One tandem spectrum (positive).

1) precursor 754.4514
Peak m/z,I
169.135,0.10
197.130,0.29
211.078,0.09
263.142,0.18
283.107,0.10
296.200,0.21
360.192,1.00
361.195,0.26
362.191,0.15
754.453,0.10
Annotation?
Ion C39H60N7O8+, likely [M+H]+ of C39H59N7O8; structure open. A better scan would help confirm this. Eluted at 4.1 min.
Chance of each structure for C39H59N7O8 [M+H]+: CC(C)C(N)C(=O)N1CCCC1C(=O)NC(C(=O)NC(C(=O)N1CCCC1C(=O)N1CCCC1C(=O)NC(Cc1ccccc1)C(=O)O)C(C)C)C(C)C (in silico): 0.14; other: 0.86
Annotated peaks: 754.453 C39H60N7O8+ (precursor); 296.200 C20H26NO+; 283.107 C16H15N2O3+; 263.142 C19H19O+; 197.130 C10H17N2O2+

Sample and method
Species named by the depositors: Homo sapiens
MS platform: maXis
Preparation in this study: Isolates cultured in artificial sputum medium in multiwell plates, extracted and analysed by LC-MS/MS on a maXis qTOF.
Material: culture
Medium: artificial sputum medium
Project: CF Strains ASM Media
Keywords: Cystic Fibrosis, isolates, pathogen
